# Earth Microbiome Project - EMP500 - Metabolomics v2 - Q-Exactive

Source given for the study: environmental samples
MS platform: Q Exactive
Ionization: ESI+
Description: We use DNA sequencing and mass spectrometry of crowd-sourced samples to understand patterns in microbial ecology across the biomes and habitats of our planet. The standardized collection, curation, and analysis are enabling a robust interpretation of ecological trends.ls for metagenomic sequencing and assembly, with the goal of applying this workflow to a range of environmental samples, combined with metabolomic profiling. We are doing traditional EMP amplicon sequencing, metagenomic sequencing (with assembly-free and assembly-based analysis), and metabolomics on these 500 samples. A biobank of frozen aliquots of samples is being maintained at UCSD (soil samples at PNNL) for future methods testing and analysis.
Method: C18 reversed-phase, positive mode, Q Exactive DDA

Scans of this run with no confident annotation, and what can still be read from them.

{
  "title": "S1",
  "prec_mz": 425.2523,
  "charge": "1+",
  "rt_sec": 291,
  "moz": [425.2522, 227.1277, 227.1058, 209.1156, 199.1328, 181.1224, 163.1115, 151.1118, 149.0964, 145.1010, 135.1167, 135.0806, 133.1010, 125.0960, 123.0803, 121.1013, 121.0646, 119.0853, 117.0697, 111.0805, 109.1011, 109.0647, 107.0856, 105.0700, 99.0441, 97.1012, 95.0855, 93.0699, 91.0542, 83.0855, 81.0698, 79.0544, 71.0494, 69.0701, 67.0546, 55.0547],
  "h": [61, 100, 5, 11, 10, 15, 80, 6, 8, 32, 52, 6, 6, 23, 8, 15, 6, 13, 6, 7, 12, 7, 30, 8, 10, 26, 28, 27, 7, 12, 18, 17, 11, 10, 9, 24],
  "assignment": ["precursor", "C12H19O4+", "C15H15O2+", "", "C11H19O3+", "C11H17O2+", "C11H15O+", "C10H15O+", "C10H13O+", "C11H13+", "C10H15+", "C9H11O+", "C10H13+", "C8H13O+", "C8H11O+", "", "C8H9O+", "C9H11+", "C9H9+", "C7H11O+", "C8H13+", "C7H9O+", "C8H11+", "C8H9+", "C5H7O2+", "C7H13+", "C7H11+", "C7H9+", "C7H7+", "C6H11+", "C6H9+", "C6H7+", "C4H7O+", "C5H9+", "C5H7+", "C4H7+"]
}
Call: Likely formula C23H36O7 ([M+H]+, ion C23H37O7+). Estimated probability 0.76.

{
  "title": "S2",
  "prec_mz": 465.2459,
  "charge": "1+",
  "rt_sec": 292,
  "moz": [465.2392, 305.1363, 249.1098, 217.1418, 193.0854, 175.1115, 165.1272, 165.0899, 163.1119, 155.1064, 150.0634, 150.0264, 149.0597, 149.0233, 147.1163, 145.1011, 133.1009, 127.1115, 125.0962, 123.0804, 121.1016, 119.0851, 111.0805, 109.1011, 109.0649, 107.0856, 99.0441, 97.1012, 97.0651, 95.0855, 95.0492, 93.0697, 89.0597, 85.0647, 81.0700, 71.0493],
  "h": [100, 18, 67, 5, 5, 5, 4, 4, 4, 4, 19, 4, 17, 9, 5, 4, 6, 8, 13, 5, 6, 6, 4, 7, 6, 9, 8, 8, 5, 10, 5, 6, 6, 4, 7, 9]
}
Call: Small ions: 165.1272 C11H17O+, 163.1119 C11H15O+, 155.1064 C9H15O2+, 147.1163 C11H15+, 145.1011 C11H13+, 133.1009 C10H13+, 127.1115 C8H15O+, 125.0962 C8H13O+, 123.0804 C8H11O+, 119.0851 C9H11+, 111.0805 C7H11O+, 109.1011 C8H13+, 109.0649 C7H9O+, 107.0856 C8H11+, 99.0441 C5H7O2+, 97.1012 C7H13+, 97.0651 C6H9O+, 95.0855 C7H11+, 95.0492 C6H7O+, 93.0697 C7H9+, 89.0597 C4H9O2+, 85.0647 C5H9O+, 81.0700 C6H9+, 71.0493 C4H7O+. Candidate ion formulas, none certain: C23H38NaO8+ (93% of fragment height).

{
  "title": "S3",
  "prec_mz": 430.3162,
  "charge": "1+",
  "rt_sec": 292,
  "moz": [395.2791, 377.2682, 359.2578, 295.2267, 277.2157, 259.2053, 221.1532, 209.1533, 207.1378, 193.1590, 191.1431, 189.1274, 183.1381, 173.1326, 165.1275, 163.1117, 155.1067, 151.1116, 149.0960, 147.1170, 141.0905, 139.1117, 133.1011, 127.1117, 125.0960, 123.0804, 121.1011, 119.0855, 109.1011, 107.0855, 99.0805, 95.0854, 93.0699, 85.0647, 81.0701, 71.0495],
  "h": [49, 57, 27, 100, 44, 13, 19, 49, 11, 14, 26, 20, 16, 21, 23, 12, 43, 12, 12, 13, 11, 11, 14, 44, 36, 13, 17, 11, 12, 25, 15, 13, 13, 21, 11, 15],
  "assignment": ["C23H39O5+", "C23H37O4+", "C23H35O3+", "C18H31O3+", "", "", "C14H21O2+", "C13H21O2+", "C13H19O2+", "C13H21O+", "C13H19O+", "C13H17O+", "C11H19O2+", "C13H17+", "C11H17O+", "C11H15O+", "C9H15O2+", "C10H15O+", "C10H13O+", "C11H15+", "C8H13O2+", "C9H15O+", "C10H13+", "C8H15O+", "C8H13O+", "C8H11O+", "", "C9H11+", "C8H13+", "C8H11+", "C6H11O+", "C7H11+", "C7H9+", "C5H9O+", "C6H9+", "C4H7O+"]
}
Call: Likely formula C23H40O6 ([M+NH4]+, ion C23H44NO6+). Estimated probability 0.88.

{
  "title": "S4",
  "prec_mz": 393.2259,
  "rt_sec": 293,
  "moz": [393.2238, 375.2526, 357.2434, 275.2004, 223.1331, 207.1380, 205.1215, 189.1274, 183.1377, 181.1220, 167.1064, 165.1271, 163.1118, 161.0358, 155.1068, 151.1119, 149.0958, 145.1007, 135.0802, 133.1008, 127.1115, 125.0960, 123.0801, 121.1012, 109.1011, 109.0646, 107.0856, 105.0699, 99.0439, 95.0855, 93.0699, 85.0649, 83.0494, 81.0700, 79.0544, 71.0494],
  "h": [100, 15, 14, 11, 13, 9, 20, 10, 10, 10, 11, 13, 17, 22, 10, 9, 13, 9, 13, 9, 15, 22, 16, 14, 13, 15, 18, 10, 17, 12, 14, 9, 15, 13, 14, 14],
  "assignment": ["precursor", "", "", "C18H27O2+", "C13H19O3+", "C13H19O2+", "C13H17O2+", "C13H17O+", "C11H19O2+", "C11H17O2+", "C10H15O2+", "C11H17O+", "C11H15O+", "", "C9H15O2+", "C10H15O+", "C10H13O+", "C11H13+", "C9H11O+", "C10H13+", "C8H15O+", "C8H13O+", "C8H11O+", "", "C8H13+", "C7H9O+", "C8H11+", "C8H9+", "C5H7O2+", "C7H11+", "C7H9+", "C5H9O+", "C5H7O+", "C6H9+", "C6H7+", "C4H7O+"]
}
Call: Likely formula C20H34O6 ([M+Na]+, ion C20H34NaO6+). Estimated probability 0.73.

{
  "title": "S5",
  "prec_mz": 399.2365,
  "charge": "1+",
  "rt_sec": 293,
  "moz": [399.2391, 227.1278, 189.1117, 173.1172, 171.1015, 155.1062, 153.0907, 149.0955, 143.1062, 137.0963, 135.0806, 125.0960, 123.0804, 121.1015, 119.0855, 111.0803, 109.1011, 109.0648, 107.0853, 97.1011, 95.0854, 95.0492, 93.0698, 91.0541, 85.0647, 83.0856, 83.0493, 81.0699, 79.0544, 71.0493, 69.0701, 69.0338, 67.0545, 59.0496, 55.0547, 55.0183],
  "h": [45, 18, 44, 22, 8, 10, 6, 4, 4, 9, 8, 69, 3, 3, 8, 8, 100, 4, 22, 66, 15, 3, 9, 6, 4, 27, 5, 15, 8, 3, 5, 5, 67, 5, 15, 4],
  "assignment": ["precursor", "C12H19O4+", "C9H17O4+", "C9H17O3+", "C9H15O3+", "C9H15O2+", "C9H13O2+", "", "C8H15O2+", "C9H13O+", "C9H11O+", "C8H13O+", "", "", "C9H11+", "C7H11O+", "C8H13+", "C7H9O+", "C8H11+", "C7H13+", "C7H11+", "", "C7H9+", "C7H7+", "C5H9O+", "C6H11+", "C5H7O+", "C6H9+", "C6H7+", "", "C5H9+", "C4H5O+", "C5H7+", "C3H7O+", "C4H7+", "C3H3O+"]
}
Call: Likely formula C21H34O7 ([M+H]+, ion C21H35O7+). Estimated probability 0.72.

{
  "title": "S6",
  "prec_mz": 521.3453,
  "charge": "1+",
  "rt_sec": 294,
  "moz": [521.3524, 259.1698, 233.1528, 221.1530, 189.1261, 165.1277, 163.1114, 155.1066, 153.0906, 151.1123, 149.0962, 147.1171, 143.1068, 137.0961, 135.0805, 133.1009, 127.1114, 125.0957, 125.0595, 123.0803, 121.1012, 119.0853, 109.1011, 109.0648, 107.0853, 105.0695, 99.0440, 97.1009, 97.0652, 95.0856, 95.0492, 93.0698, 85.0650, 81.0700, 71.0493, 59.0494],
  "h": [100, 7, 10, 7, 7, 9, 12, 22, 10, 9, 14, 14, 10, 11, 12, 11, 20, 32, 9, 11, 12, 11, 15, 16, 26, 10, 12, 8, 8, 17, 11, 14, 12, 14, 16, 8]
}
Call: Small ions: 165.1277 C11H17O+, 163.1114 C11H15O+, 155.1066 C9H15O2+, 149.0962 C10H13O+, 147.1171 C11H15+, 143.1068 C8H15O2+, 137.0961 C9H13O+, 135.0805 C9H11O+, 133.1009 C10H13+, 127.1114 C8H15O+, 125.0957 C8H13O+, 125.0595 C7H9O2+, 123.0803 C8H11O+, 119.0853 C9H11+, 109.1011 C8H13+, 109.0648 C7H9O+, 107.0853 C8H11+, 105.0695 C8H9+, 99.0440 C5H7O2+, 97.1009 C7H13+, 97.0652 C6H9O+, 95.0856 C7H11+, 95.0492 C6H7O+, 93.0698 C7H9+, 85.0650 C5H9O+, 81.0700 C6H9+, 71.0493 C4H7O+, 59.0494 C3H7O+. Candidate ion formulas, none certain: C30H49O7+ (100% of fragment height).

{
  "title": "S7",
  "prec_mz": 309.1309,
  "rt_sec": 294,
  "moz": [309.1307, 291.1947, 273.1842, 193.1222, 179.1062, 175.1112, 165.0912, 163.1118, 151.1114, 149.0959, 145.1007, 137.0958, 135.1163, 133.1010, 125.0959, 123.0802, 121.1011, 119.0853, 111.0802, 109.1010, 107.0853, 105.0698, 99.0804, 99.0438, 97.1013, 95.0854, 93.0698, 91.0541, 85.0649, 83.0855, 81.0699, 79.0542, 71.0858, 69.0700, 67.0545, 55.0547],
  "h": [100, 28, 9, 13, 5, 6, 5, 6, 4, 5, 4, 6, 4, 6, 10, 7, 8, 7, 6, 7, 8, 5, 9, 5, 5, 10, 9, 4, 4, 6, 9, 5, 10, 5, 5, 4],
  "assignment": ["precursor", "", "", "C12H17O2+", "C11H15O2+", "C12H15O+", "C10H13O2+", "C11H15O+", "C10H15O+", "C10H13O+", "C11H13+", "C9H13O+", "C10H15+", "C10H13+", "C8H13O+", "C8H11O+", "", "C9H11+", "C7H11O+", "C8H13+", "C8H11+", "C8H9+", "C6H11O+", "C5H7O2+", "C7H13+", "C7H11+", "C7H9+", "C7H7+", "C5H9O+", "C6H11+", "C6H9+", "C6H7+", "C5H11+", "C5H9+", "C5H7+", "C4H7+"]
}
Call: Tentative composition C14H22NaO6+. Estimated probability 0.56.

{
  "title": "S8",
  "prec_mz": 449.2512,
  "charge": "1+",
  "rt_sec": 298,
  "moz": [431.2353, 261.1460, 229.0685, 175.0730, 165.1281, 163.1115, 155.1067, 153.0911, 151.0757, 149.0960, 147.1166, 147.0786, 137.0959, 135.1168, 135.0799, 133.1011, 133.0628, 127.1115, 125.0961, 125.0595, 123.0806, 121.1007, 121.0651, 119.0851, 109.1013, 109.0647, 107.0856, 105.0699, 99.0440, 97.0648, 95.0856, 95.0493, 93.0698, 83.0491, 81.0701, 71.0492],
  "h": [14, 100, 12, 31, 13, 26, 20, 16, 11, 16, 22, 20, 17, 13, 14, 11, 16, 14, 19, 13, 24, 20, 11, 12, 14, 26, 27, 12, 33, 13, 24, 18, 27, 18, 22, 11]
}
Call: Small ions: 163.1115 C11H15O+, 155.1067 C9H15O2+, 153.0911 C9H13O2+, 151.0757 C9H11O2+, 149.0960 C10H13O+, 147.1166 C11H15+, 137.0959 C9H13O+, 135.1168 C10H15+, 135.0799 C9H11O+, 133.1011 C10H13+, 127.1115 C8H15O+, 125.0961 C8H13O+, 125.0595 C7H9O2+, 123.0806 C8H11O+, 121.0651 C8H9O+, 119.0851 C9H11+, 109.1013 C8H13+, 109.0647 C7H9O+, 107.0856 C8H11+, 105.0699 C8H9+, 99.0440 C5H7O2+, 97.0648 C6H9O+, 95.0856 C7H11+, 95.0493 C6H7O+, 93.0698 C7H9+, 83.0491 C5H7O+, 81.0701 C6H9+, 71.0492 C4H7O+.

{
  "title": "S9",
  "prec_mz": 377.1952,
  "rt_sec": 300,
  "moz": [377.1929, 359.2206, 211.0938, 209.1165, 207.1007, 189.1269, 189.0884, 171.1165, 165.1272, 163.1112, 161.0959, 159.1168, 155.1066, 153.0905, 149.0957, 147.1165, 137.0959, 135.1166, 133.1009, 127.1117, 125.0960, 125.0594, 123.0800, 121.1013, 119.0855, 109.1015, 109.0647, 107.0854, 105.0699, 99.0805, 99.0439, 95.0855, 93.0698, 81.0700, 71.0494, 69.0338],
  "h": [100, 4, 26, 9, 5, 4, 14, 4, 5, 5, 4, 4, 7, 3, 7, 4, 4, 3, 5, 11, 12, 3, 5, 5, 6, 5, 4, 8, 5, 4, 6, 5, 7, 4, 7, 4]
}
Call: Small ions: 171.1165 C13H15+, 165.1272 C11H17O+, 163.1112 C11H15O+, 159.1168 C12H15+, 155.1066 C9H15O2+, 149.0957 C10H13O+, 147.1165 C11H15+, 137.0959 C9H13O+, 135.1166 C10H15+, 133.1009 C10H13+, 127.1117 C8H15O+, 125.0960 C8H13O+, 125.0594 C7H9O2+, 123.0800 C8H11O+, 119.0855 C9H11+, 109.1015 C8H13+, 109.0647 C7H9O+, 107.0854 C8H11+, 105.0699 C8H9+, 99.0805 C6H11O+, 99.0439 C5H7O2+, 95.0855 C7H11+, 93.0698 C7H9+, 81.0700 C6H9+, 71.0494 C4H7O+, 69.0338 C4H5O+.

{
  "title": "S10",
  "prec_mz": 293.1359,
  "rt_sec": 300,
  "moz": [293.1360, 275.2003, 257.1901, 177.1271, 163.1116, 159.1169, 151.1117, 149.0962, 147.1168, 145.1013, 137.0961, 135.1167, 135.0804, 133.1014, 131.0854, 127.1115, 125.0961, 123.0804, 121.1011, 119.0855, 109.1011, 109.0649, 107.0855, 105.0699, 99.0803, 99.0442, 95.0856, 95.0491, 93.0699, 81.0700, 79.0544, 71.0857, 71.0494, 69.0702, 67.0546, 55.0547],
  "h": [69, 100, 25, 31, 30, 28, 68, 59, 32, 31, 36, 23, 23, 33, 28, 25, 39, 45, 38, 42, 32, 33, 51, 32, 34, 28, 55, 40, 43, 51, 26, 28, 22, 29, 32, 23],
  "assignment": ["precursor", "", "", "C12H17O+", "C11H15O+", "C12H15+", "C10H15O+", "C10H13O+", "C11H15+", "C11H13+", "C9H13O+", "C10H15+", "C9H11O+", "C10H13+", "C10H11+", "C8H15O+", "C8H13O+", "C8H11O+", "", "C9H11+", "C8H13+", "C7H9O+", "C8H11+", "C8H9+", "C6H11O+", "C5H7O2+", "C7H11+", "C6H7O+", "C7H9+", "C6H9+", "C6H7+", "C5H11+", "C4H7O+", "C5H9+", "C5H7+", "C4H7+"]
}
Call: Likely formula C14H22O5 ([M+Na]+, ion C14H22NaO5+). A better scan would help confirm this. Estimated probability 0.82.

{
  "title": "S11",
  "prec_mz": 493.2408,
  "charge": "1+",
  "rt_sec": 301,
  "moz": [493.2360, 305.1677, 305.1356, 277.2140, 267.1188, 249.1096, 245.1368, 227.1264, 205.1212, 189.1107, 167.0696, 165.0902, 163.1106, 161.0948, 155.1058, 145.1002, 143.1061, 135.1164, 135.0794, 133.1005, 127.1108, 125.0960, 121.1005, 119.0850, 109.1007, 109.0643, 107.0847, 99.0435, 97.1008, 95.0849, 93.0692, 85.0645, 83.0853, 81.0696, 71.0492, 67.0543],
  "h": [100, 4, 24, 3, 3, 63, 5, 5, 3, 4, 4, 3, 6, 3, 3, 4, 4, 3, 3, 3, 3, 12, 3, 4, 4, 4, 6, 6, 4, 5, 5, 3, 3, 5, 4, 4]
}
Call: Small ions: 143.1061 C8H15O2+, 125.0960 C8H13O+, 119.0850 C9H11+, 109.1007 C8H13+, 109.0643 C7H9O+, 99.0435 C5H7O2+, 97.1008 C7H13+, 95.0849 C7H11+, 81.0696 C6H9+, 71.0492 C4H7O+, 67.0543 C5H7+.

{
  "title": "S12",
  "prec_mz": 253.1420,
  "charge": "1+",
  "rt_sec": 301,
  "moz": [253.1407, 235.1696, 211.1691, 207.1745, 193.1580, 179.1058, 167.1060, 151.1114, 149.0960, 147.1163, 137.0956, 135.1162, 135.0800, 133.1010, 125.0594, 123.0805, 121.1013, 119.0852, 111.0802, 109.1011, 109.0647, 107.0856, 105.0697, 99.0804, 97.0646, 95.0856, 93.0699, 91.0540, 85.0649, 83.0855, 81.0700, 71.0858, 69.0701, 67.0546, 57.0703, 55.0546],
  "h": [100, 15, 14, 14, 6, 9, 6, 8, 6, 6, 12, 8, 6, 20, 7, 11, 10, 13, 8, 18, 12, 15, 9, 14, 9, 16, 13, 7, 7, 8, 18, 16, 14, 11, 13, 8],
  "assignment": ["precursor", "", "", "", "", "C11H15O2+", "C10H15O2+", "C10H15O+", "C10H13O+", "C11H15+", "C9H13O+", "C10H15+", "C9H11O+", "C10H13+", "C7H9O2+", "C8H11O+", "", "C9H11+", "C7H11O+", "C8H13+", "C7H9O+", "C8H11+", "C8H9+", "C6H11O+", "C6H9O+", "C7H11+", "C7H9+", "C7H7+", "C5H9O+", "C6H11+", "C6H9+", "C5H11+", "C5H9+", "C5H7+", "C4H9+", "C4H7+"]
}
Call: Tentative composition C12H22NaO4+. Estimated probability 0.78.

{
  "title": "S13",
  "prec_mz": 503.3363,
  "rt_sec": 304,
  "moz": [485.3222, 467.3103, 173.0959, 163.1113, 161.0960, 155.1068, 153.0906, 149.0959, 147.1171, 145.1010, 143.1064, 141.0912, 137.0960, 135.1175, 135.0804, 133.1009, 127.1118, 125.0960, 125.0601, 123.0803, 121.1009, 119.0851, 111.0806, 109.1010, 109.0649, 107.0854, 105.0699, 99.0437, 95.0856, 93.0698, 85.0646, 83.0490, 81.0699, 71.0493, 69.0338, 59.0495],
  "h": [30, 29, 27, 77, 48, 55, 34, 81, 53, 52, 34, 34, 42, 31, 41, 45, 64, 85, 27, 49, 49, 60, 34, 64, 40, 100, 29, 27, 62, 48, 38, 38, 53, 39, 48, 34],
  "assignment": ["", "", "C12H13O+", "C11H15O+", "C11H13O+", "C9H15O2+", "C9H13O2+", "C10H13O+", "C11H15+", "C11H13+", "C8H15O2+", "C8H13O2+", "C9H13O+", "C10H15+", "C9H11O+", "C10H13+", "C8H15O+", "C8H13O+", "C7H9O2+", "C8H11O+", "", "C9H11+", "C7H11O+", "C8H13+", "C7H9O+", "C8H11+", "C8H9+", "C5H7O2+", "C7H11+", "C7H9+", "C5H9O+", "C5H7O+", "C6H9+", "C4H7O+", "C4H5O+", "C3H7O+"]
}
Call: The ion is C30H47O6+. A better scan would help confirm this. Estimated probability 0.97.

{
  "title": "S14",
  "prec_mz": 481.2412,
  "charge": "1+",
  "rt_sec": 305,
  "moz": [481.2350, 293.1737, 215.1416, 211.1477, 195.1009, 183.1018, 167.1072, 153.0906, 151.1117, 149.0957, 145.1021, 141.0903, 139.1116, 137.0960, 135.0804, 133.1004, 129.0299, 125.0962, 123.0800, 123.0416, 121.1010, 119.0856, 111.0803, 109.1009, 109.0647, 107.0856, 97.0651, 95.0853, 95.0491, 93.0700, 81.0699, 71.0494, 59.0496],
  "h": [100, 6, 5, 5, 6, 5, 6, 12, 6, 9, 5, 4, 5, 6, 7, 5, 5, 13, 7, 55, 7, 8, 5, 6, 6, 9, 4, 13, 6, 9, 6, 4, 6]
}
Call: Small ions: 151.1117 C10H15O+, 149.0957 C10H13O+, 139.1116 C9H15O+, 137.0960 C9H13O+, 135.0804 C9H11O+, 125.0962 C8H13O+, 123.0800 C8H11O+, 119.0856 C9H11+, 111.0803 C7H11O+, 109.1009 C8H13+, 109.0647 C7H9O+, 107.0856 C8H11+, 97.0651 C6H9O+, 95.0853 C7H11+, 95.0491 C6H7O+, 93.0700 C7H9+, 81.0699 C6H9+, 71.0494 C4H7O+, 59.0496 C3H7O+. Candidate ion formulas, none certain: C23H38NaO9+ (100% of fragment height).

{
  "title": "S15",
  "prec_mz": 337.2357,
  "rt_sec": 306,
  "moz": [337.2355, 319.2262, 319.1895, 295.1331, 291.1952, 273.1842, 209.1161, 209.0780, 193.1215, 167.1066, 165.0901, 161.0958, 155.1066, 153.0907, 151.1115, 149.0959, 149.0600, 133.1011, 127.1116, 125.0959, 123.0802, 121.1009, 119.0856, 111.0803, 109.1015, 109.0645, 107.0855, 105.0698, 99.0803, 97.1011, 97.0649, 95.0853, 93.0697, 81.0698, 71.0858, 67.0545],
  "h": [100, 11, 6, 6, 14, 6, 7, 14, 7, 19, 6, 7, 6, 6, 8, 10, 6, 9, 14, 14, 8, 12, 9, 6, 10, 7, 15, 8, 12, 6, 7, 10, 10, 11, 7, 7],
  "assignment": ["precursor", "C20H31O3+", "", "", "C18H27O3+", "C18H25O2+", "C12H17O3+", "", "C12H17O2+", "C10H15O2+", "C10H13O2+", "C11H13O+", "C9H15O2+", "C9H13O2+", "C10H15O+", "C10H13O+", "C9H9O2+", "C10H13+", "C8H15O+", "C8H13O+", "C8H11O+", "", "C9H11+", "C7H11O+", "C8H13+", "C7H9O+", "C8H11+", "C8H9+", "C6H11O+", "C7H13+", "C6H9O+", "C7H11+", "C7H9+", "C6H9+", "C5H11+", "C5H7+"]
}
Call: Tentative composition C20H33O4+. A better scan would help confirm this. Estimated probability 0.60.

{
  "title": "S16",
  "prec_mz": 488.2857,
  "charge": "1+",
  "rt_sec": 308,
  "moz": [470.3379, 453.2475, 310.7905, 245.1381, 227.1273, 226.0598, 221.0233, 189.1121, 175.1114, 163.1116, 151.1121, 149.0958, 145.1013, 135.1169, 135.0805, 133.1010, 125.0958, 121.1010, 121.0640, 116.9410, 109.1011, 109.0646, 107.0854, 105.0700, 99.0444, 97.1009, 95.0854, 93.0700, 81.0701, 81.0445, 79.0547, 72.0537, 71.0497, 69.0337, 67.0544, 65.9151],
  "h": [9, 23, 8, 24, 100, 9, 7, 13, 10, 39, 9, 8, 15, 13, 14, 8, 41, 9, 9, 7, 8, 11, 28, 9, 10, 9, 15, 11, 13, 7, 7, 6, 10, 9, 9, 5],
  "assignment": ["", "C24H37O8+", "", "C12H21O5+", "C12H19O4+", "", "", "C9H17O4+", "C12H15O+", "C11H15O+", "C10H15O+", "C10H13O+", "C11H13+", "C10H15+", "C9H11O+", "C10H13+", "C8H13O+", "", "C8H9O+", "", "C8H13+", "C7H9O+", "C8H11+", "C8H9+", "C5H7O2+", "C7H13+", "C7H11+", "C7H9+", "C6H9+", "", "C6H7+", "", "C4H7O+", "C4H5O+", "C5H7+", ""]
}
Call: Tentative composition C24H42NO9+. Another ion of the same compound would help confirm this. Estimated probability 0.68.
